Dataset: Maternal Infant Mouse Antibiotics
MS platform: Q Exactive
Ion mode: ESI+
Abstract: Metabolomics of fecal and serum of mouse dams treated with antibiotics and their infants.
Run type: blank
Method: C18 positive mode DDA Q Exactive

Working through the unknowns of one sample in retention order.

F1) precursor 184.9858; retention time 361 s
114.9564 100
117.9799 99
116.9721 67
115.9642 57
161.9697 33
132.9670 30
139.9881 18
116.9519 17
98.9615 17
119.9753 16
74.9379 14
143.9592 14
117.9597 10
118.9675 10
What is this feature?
Reads as inorganic or metal-containing ion. Estimated probability 0.80.

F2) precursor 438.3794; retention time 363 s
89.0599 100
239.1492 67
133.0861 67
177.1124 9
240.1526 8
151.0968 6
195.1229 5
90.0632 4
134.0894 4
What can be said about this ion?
C23H52NO6+; most likely C23H48O6 as [M+NH4]+. No structure assigned. Class: Organooxygen compounds. Estimated probability 0.89.
Ranked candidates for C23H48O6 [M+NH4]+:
- 0.20 2-[2-[2-[2-(2-tridecoxyethoxy)ethoxy]ethoxy]ethoxy]ethanol, CCCCCCCCCCCCCOCCOCCOCCOCCOCCO
- 0.11 CCCCCCCCCCCC(C)OCCOCCOCCOCCOCCO (in silico)
- 0.69 other
Fragment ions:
- 239.1492 C10H23O6+
- 195.1229 C8H19O5+
- 151.0968 C6H15O4+

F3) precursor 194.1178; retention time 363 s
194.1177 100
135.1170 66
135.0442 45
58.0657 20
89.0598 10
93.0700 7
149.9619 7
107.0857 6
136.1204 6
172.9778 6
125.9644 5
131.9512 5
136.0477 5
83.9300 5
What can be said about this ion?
Best ion formula, uncertain: C11H16NO2+. Estimated probability 0.80.
Ranked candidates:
- 0.30 (3-carboxyphenyl)methyl-trimethylazanium, C[N+](C)(C)Cc1cccc(C(=O)O)c1 as [M]+
- 0.17 (4-carboxyphenyl)methyl-trimethylazanium, C[N+](C)(C)Cc1ccc(C(=O)O)cc1 as [M]+
- 0.07 1,3-Benzodioxolylbutanamine, CCC(N)Cc1ccc2c(c1)OCO2 as [M+H]+
- 0.46 other
Fragment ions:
- 194.1177 C11H16NO2+ precursor
- 135.1170 C10H15+
- 135.0442 C8H7O2+
- 107.0857 C8H11+
- 93.0700 C7H9+
- 58.0657 C3H8N+

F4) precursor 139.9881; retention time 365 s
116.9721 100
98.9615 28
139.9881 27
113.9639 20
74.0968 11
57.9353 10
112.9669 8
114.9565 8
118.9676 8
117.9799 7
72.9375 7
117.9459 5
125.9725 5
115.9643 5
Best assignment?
Reads as inorganic or metal-containing ion. Estimated probability 0.80.

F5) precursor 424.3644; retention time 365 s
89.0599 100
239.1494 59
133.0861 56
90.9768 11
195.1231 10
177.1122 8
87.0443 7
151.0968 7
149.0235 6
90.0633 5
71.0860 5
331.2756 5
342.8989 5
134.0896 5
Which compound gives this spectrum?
[M+NH4]+ of C22H46O6; probably Laureth-5, CCCCCCCCCCCCOCCOCCOCCOCCOCCO or a near isomer. Class: Organooxygen compounds. Estimated probability 0.77.
Ranked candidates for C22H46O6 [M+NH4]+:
- 0.48 Laureth-5, CCCCCCCCCCCCOCCOCCOCCOCCOCCO
- 0.17 CCCCCCCCCCC(C)OCCOCCOCCOCCOCCO
- 0.09 CCCCCCCCCC(CC)OCCOCCOCCOCCOCCO
- 0.04 CCCCCCCC(CCCC)OCCOCCOCCOCCOCCO
- 0.22 other
Fragment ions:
- 239.1494 C10H23O6+
- 195.1231 C8H19O5+
- 151.0968 C6H15O4+
- 87.0443 C4H7O2+
- 71.0860 C5H11+

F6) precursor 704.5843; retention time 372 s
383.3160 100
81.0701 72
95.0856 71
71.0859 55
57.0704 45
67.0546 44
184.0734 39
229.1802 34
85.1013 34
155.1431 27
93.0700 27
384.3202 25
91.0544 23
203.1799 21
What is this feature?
Tentative formulas, best first: C43H78NO6+ (96% of fragment height). The first would be C43H74O6 as [M+NH4]+. Under C43H78NO6+: assigned ions: 383.3160 C23H43O4+, 229.1802 C13H25O3+, 203.1799 C15H23+, 155.1431 C10H19O+, 95.0856 C7H11+, 93.0700 C7H9+, 91.0544 C7H7+, 85.1013 C6H13+, 81.0701 C6H9+, 71.0859 C5H11+, 67.0546 C5H7+, 57.0704 C4H9+.

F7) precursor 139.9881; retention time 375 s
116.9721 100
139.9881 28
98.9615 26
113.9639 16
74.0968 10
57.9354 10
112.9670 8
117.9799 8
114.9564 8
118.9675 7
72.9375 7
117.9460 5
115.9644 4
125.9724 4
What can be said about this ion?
Reads as inorganic or metal-containing ion. Estimated probability 0.80.

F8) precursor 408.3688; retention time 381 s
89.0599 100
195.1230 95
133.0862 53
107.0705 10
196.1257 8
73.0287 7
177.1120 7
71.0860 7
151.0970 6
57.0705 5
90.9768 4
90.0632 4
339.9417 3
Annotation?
[M+NH4]+ of C22H46O5; a weak lead is 2-[2-[2-(2-tetradecoxyethoxy)ethoxy]ethoxy]ethanol, CCCCCCCCCCCCCCOCCOCCOCCOCCO or something close to it. Class: Organooxygen compounds. Estimated probability 0.63.
Ranked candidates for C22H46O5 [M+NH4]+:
- 0.63 2-[2-[2-(2-tetradecoxyethoxy)ethoxy]ethoxy]ethanol, CCCCCCCCCCCCCCOCCOCCOCCOCCO
- 0.37 other
Fragment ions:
- 195.1230 C8H19O5+
- 151.0970 C6H15O4+
- 107.0705 C4H11O3+
- 73.0287 C3H5O2+
- 71.0860 C5H11+
- 57.0705 C4H9+

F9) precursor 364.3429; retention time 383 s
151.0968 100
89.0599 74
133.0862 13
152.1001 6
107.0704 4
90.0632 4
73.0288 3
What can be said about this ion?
[M+NH4]+ of C20H42O4; a weak lead is 2-[2-(2-tetradecoxyethoxy)ethoxy]ethanol, CCCCCCCCCCCCCCOCCOCCOCCO or something close to it. Class: Organooxygen compounds. Estimated probability 0.59.
Ranked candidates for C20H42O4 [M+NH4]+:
- 0.59 2-[2-(2-tetradecoxyethoxy)ethoxy]ethanol, CCCCCCCCCCCCCCOCCOCCOCCO
- 0.41 other
Fragment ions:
- 151.0968 C6H15O4+

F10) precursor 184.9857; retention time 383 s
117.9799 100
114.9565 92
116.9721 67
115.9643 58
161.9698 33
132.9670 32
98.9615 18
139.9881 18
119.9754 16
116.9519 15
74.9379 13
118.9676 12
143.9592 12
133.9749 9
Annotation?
Reads as inorganic or metal-containing ion. Estimated probability 0.80.

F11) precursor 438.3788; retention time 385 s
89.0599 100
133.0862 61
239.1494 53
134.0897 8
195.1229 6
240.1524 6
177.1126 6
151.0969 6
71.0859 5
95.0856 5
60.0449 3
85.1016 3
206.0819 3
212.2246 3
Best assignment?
C23H52NO6+; most likely C23H48O6 as [M+NH4]+. No structure assigned. Class: Organooxygen compounds. Estimated probability 0.90.
Ranked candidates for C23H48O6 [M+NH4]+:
- 0.13 2-[2-[2-[2-(2-tridecoxyethoxy)ethoxy]ethoxy]ethoxy]ethanol, CCCCCCCCCCCCCOCCOCCOCCOCCOCCO
- 0.08 CCCCCCCCCCCC(C)OCCOCCOCCOCCOCCO (in silico)
- 0.03 CCCCCCCC(CCCCC)OCCOCCOCCOCCOCCO
- 0.76 other
Fragment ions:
- 239.1494 C10H23O6+
- 195.1229 C8H19O5+
- 151.0969 C6H15O4+
- 95.0856 C7H11+
- 71.0859 C5H11+

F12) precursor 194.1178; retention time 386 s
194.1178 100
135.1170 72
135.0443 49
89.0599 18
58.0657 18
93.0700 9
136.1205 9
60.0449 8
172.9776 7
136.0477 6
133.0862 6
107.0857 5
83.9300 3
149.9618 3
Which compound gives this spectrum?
Best ion formula, uncertain: C11H16NO2+. Estimated probability 0.80.
Ranked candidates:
- 0.30 (3-carboxyphenyl)methyl-trimethylazanium, C[N+](C)(C)Cc1cccc(C(=O)O)c1 as [M]+
- 0.17 (4-carboxyphenyl)methyl-trimethylazanium, C[N+](C)(C)Cc1ccc(C(=O)O)cc1 as [M]+
- 0.07 1,3-Benzodioxolylbutanamine, CCC(N)Cc1ccc2c(c1)OCO2 as [M+H]+
- 0.46 other
Fragment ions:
- 194.1178 C11H16NO2+ precursor
- 135.1170 C10H15+
- 135.0443 C8H7O2+
- 107.0857 C8H11+
- 93.0700 C7H9+
- 60.0449 C2H6NO+
- 58.0657 C3H8N+

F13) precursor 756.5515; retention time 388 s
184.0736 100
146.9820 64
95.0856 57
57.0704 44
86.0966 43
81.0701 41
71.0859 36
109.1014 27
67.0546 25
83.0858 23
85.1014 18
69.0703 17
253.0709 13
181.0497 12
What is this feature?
Best ion formula, uncertain: C40H80NNaO8P+. Class: Glycerophospholipids. Estimated probability 0.82.
Fragment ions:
- 181.0497 C9H9O4+
- 146.9820 C2H5NaO4P+
- 109.1014 C8H13+
- 95.0856 C7H11+
- 86.0966 C5H12N+
- 85.1014 C6H13+
- 83.0858 C6H11+
- 81.0701 C6H9+
- 71.0859 C5H11+
- 69.0703 C5H9+
- 67.0546 C5H7+
- 57.0704 C4H9+

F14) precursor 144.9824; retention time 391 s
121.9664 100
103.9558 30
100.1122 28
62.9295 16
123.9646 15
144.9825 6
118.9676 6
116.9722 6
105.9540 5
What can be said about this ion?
Reads as inorganic or metal-containing ion. Estimated probability 0.80.

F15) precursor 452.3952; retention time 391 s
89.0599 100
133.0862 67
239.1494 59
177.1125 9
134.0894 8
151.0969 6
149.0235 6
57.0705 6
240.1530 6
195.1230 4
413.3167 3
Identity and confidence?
[M+NH4]+ of C24H50O6; probably CCCCCCCCCCCCCCOCCOCCOCCOCCOCCO or a near isomer. Class: Organooxygen compounds. Estimated probability 0.74.
Ranked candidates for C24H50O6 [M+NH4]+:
- 0.74 CCCCCCCCCCCCCCOCCOCCOCCOCCOCCO
- 0.26 other
Fragment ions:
- 239.1494 C10H23O6+
- 151.0969 C6H15O4+
- 57.0705 C4H9+

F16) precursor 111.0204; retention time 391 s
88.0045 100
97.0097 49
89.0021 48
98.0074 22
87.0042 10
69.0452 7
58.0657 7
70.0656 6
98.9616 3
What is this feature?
Not annotated.

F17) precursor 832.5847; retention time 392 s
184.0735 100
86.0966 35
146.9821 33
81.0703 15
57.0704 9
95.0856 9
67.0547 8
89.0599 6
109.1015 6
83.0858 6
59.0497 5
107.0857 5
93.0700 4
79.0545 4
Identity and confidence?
Best ion formula, uncertain: C46H84NNaO8P+. Class: Glycerophospholipids. Estimated probability 0.81.
Fragment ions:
- 146.9821 C2H5NaO4P+
- 109.1015 C8H13+
- 107.0857 C8H11+
- 95.0856 C7H11+
- 93.0700 C7H9+
- 86.0966 C5H12N+
- 83.0858 C6H11+
- 81.0703 C6H9+
- 79.0545 C6H7+
- 67.0547 C5H7+
- 59.0497 C3H7O+
- 57.0704 C4H9+

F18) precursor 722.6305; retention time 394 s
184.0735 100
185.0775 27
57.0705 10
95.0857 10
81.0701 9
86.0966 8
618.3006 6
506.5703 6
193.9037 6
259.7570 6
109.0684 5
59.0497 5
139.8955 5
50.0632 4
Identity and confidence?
Small ions: 95.0857 C7H11+, 86.0966 C5H12N+, 81.0701 C6H9+, 57.0705 C4H9+.

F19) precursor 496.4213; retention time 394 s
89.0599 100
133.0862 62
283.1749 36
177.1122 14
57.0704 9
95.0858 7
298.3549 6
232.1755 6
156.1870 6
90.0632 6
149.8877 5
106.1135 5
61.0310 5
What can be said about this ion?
C26H58NO7+; most likely C26H54O7 as [M+NH4]+. No structure assigned. Estimated probability 0.89.
Ranked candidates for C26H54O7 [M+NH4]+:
- 0.30 3,6,9,12,15,18-Hexaoxadotriacontan-1-ol, CCCCCCCCCCCCCCOCCOCCOCCOCCOCCOCCO
- 0.07 CCCCCCCCCCCCC(C)OCCOCCOCCOCCOCCOCCO (in silico)
- 0.63 other
Fragment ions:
- 283.1749 C12H27O7+
- 95.0858 C7H11+
- 57.0704 C4H9+

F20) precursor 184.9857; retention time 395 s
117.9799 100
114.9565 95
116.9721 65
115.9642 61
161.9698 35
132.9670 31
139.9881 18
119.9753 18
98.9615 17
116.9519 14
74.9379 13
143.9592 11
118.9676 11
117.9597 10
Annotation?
Reads as inorganic or metal-containing ion. Estimated probability 0.80.

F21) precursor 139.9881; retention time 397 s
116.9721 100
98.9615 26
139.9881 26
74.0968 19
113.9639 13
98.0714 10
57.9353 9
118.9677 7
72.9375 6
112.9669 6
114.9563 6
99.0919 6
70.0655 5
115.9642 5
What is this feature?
Reads as inorganic or metal-containing ion. Estimated probability 0.80.

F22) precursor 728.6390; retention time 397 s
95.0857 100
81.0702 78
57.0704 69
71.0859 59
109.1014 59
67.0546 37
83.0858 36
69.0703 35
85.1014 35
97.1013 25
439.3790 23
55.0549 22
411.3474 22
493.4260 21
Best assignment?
Tentative formulas, best first: C43H86NO7+ (96% of fragment height). Under C43H86NO7+: peaks explained: 439.3790 C27H51O4+, 411.3474 C25H47O4+, 109.1014 C8H13+, 97.1013 C7H13+, 95.0857 C7H11+, 85.1014 C6H13+, 83.0858 C6H11+, 81.0702 C6H9+, 71.0859 C5H11+, 69.0703 C5H9+, 67.0546 C5H7+, 57.0704 C4H9+, 55.0549 C4H7+.

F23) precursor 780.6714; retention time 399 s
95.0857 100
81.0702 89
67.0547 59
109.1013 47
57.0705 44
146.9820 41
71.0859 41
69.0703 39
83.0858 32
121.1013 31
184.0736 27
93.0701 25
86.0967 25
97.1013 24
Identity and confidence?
Best ion formula, uncertain: C47H90NO7+. Estimated probability 0.76.
Fragment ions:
- 184.0736 C9H12O4+•
- 121.1013 C9H13+
- 109.1013 C8H13+
- 97.1013 C7H13+
- 95.0857 C7H11+
- 93.0701 C7H9+
- 83.0858 C6H11+
- 81.0702 C6H9+
- 71.0859 C5H11+
- 69.0703 C5H9+
- 67.0547 C5H7+
- 57.0705 C4H9+

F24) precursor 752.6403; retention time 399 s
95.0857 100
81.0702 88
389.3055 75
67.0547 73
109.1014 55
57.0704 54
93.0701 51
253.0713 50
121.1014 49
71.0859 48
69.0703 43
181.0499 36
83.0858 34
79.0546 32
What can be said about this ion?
Best ion formula, uncertain: C45H86NO7+. Estimated probability 0.67.
Fragment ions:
- 389.3055 C25H41O3+
- 253.0713 C12H13O6+
- 181.0499 C9H9O4+
- 121.1014 C9H13+
- 109.1014 C8H13+
- 95.0857 C7H11+
- 93.0701 C7H9+
- 83.0858 C6H11+
- 81.0702 C6H9+
- 79.0546 C6H7+
- 71.0859 C5H11+
- 69.0703 C5H9+
- 67.0547 C5H7+
- 57.0704 C4H9+

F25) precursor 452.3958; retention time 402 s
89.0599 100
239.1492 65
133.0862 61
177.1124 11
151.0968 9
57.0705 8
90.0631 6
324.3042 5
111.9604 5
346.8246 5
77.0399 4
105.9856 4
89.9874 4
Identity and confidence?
[M+NH4]+ of C24H50O6; probably CCCCCCCCCCCCCCOCCOCCOCCOCCOCCO or a near isomer. Class: Organooxygen compounds. Estimated probability 0.74.
Ranked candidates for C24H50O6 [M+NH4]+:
- 0.74 CCCCCCCCCCCCCCOCCOCCOCCOCCOCCO
- 0.26 other
Fragment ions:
- 239.1492 C10H23O6+
- 151.0968 C6H15O4+
- 57.0705 C4H9+

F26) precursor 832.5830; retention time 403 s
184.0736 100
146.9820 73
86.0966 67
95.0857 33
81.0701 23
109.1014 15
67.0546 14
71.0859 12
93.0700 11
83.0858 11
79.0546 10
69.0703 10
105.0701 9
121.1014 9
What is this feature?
Best ion formula, uncertain: C46H84NNaO8P+. Class: Glycerophospholipids. Estimated probability 0.57.
Fragment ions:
- 146.9820 C2H5NaO4P+
- 121.1014 C9H13+
- 109.1014 C8H13+
- 105.0701 C8H9+
- 95.0857 C7H11+
- 93.0700 C7H9+
- 86.0966 C5H12N+
- 83.0858 C6H11+
- 81.0701 C6H9+
- 79.0546 C6H7+
- 71.0859 C5H11+
- 69.0703 C5H9+
- 67.0546 C5H7+

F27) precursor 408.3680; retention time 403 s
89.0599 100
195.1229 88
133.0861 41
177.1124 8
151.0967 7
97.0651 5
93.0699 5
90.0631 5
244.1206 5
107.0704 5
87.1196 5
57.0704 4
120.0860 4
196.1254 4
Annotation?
[M+NH4]+ of C22H46O5; a weak lead is 2-[2-[2-(2-tetradecoxyethoxy)ethoxy]ethoxy]ethanol, CCCCCCCCCCCCCCOCCOCCOCCOCCO or something close to it. Class: Organooxygen compounds. Estimated probability 0.62.
Ranked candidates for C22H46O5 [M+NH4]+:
- 0.62 2-[2-[2-(2-tetradecoxyethoxy)ethoxy]ethoxy]ethanol, CCCCCCCCCCCCCCOCCOCCOCCOCCO
- 0.38 other
Fragment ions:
- 195.1229 C8H19O5+
- 151.0967 C6H15O4+
- 107.0704 C4H11O3+
- 97.0651 C6H9O+
- 93.0699 C7H9+
- 57.0704 C4H9+

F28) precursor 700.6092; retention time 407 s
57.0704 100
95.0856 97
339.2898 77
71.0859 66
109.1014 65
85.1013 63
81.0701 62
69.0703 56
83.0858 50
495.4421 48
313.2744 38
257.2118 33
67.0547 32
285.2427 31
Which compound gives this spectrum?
Best ion formula, uncertain: C41H82NO7+. Estimated probability 0.72.
Fragment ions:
- 495.4421 C31H59O4+
- 339.2898 C21H39O3+
- 313.2744 C19H37O3+
- 285.2427 C17H33O3+
- 257.2118 C15H29O3+
- 109.1014 C8H13+
- 95.0856 C7H11+
- 85.1013 C6H13+
- 83.0858 C6H11+
- 81.0701 C6H9+
- 71.0859 C5H11+
- 69.0703 C5H9+
- 67.0547 C5H7+
- 57.0704 C4H9+

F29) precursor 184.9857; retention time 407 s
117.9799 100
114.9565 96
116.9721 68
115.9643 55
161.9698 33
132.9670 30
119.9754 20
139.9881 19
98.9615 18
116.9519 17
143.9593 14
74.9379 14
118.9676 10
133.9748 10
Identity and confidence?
Reads as inorganic or metal-containing ion. Estimated probability 0.80.
